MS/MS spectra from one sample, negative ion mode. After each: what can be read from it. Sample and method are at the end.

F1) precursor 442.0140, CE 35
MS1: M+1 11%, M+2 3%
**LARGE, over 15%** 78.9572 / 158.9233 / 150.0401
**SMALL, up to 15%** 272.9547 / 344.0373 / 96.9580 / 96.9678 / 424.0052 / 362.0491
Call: [M-H]- of C10H15N5O11P2, probably Guanosine diphosphate, Nc1nc(=O)c2ncn(C3OC(COP(=O)(O)OP(=O)(O)O)C(O)C3O)c2[nH]1. Much of the strong signal is not assigned to this ion. It comes off at 10.5 min.

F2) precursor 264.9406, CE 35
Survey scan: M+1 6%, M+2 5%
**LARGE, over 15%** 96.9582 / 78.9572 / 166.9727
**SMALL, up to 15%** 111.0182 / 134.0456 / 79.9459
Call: Reads as inorganic or metal-containing ion. It comes off at 10.6 min.

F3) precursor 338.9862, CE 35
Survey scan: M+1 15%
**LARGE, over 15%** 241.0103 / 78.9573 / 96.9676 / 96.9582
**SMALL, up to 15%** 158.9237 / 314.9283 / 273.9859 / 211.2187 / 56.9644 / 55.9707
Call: The ion is C6H13O12P2-. Much of the strong signal is not assigned to this ion. It comes off at 10.6 min.

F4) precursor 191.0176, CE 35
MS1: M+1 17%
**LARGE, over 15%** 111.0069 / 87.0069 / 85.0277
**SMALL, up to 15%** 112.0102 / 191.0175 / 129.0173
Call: The ion is C6H7O7-. This scan alone may not settle the call. Much of the strong signal is not assigned to this ion. It comes off at 10.7 min.

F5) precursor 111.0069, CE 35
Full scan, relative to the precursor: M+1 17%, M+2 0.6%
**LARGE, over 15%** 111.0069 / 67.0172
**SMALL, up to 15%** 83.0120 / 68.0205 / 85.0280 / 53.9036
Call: Mass differences fit CO to 83.0120, CO2 to 67.0172. It comes off at 10.7 min.

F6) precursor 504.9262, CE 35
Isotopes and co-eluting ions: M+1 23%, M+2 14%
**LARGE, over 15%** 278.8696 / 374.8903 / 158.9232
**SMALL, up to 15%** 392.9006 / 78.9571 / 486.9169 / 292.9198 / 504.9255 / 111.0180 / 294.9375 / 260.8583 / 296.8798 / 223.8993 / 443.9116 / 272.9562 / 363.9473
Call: Reads as inorganic or metal-containing ion. It comes off at 10.7 min.

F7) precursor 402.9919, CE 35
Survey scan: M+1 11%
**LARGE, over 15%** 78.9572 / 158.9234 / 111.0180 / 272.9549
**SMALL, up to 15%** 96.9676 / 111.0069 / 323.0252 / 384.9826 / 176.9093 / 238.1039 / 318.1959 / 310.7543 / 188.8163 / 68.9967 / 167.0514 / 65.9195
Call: The ion is C9H13N2O12P2-. Much of the strong signal is not assigned to this ion. It comes off at 10.7 min.

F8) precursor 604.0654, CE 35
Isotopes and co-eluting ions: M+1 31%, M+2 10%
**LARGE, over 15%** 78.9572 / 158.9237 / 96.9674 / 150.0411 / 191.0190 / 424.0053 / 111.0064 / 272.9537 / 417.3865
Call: The ion is C16H24N5O16P2-. This scan alone may not settle the call. Much of the strong signal is not assigned to this ion. It comes off at 10.7 min.

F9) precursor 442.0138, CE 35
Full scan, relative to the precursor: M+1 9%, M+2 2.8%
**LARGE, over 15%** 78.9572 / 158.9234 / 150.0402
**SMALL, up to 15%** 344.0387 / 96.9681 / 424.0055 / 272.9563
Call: [M-H]- of C10H15N5O11P2, probably Guanosine diphosphate, Nc1nc(=O)c2ncn(C3OC(COP(=O)(O)OP(=O)(O)O)C(O)C3O)c2[nH]1. Much of the strong signal is not assigned to this ion. It comes off at 10.9 min.

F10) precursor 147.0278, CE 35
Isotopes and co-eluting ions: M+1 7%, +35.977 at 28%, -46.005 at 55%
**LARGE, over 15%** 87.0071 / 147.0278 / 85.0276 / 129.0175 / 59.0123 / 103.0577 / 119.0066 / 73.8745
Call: Mass differences fit H2O to 129.0175, C2H4O2 to 87.0071. It comes off at 11.0 min.

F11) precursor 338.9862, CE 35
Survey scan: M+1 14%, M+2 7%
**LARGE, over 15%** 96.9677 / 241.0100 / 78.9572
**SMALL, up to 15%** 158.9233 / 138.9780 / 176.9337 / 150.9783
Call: The ion is C6H13O12P2-. This scan alone may not settle the call. Much of the strong signal is not assigned to this ion. It comes off at 11.0 min.

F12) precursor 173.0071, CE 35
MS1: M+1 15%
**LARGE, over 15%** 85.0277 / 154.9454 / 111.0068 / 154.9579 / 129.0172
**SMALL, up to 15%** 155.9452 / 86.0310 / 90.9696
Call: Reads as inorganic or metal-containing ion. This scan alone may not settle the call. It comes off at 11.0 min.

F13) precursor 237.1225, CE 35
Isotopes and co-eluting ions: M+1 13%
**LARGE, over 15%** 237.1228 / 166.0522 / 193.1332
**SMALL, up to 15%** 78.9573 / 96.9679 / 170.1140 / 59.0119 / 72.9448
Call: Best ion formula, uncertain: C12H17N2O3-. This scan alone may not settle the call. It comes off at 11.0 min.

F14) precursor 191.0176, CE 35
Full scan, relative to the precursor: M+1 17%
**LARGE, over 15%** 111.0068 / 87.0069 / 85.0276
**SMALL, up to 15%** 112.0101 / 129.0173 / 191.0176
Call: Best ion formula, uncertain: C6H7O7-. Another ion of the same compound would help confirm this. Much of the strong signal is not assigned to this ion. It comes off at 11.1 min.

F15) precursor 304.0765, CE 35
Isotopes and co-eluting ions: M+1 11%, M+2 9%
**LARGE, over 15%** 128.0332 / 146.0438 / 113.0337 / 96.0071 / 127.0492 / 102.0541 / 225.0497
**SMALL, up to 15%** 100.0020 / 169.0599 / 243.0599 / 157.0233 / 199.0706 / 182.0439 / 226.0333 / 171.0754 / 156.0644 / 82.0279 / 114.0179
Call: C10H14N3O8-; most likely C10H15N3O8 as [M-H]-. No structure assigned. It comes off at 11.1 min.

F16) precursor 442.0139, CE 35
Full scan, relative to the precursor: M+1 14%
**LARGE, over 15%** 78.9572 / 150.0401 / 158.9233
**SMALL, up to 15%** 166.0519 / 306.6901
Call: [M-H]- of C10H15N5O11P2, probably Guanosine diphosphate, Nc1nc(=O)c2ncn(C3OC(COP(=O)(O)OP(=O)(O)O)C(O)C3O)c2[nH]1. Much of the strong signal is not assigned to this ion. It comes off at 11.3 min.

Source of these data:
Organism: Mus musculus
Instrument: Thermo Q Exactive Orbitrap
Material: fetal brain
Genotype: Akita diabetic dam
Treatment: 13C-glucose infusion of dam for 3 hours
Time: embryonic day 15
Health: diabetic pregnancy (hyperglycemic)
Sample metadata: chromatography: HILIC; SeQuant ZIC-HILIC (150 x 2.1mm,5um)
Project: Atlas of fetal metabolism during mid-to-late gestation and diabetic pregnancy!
